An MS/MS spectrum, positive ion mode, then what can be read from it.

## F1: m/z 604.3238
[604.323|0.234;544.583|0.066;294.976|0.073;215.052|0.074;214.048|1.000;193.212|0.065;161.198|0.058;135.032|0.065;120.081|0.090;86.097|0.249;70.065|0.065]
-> Ion C34H47NNaO7+, likely [M+Na]+ of C34H47NO7; structure open. A better scan would help confirm this. Confidence 0.75. RT 331 s.
Candidates for C34H47NO7 [M+Na]+, with the chance of each: CC(CCC(=O)O)C1CCC2C3C(O)CC4CC(OC(=O)CC5C(=O)Nc6ccccc65)CCC4(C)C3CC(O)C12C (in silico): 0.12 | not listed: 0.88
Annotated peaks: m/z 604.323 C34H47NNaO7+ (precursor) | m/z 214.048 C10H9NNaO3+ | m/z 120.081 C8H10N+ | m/z 86.097 C5H12N+ | m/z 70.065 C4H8N+

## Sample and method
Organism or sample type: Mus musculus
Instrument: Q Exactive
Preparation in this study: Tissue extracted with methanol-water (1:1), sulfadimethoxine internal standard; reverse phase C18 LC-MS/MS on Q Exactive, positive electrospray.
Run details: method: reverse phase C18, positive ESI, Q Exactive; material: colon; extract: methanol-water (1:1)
Dataset: ABX 3D Mouse Plates 1-16
MassIVE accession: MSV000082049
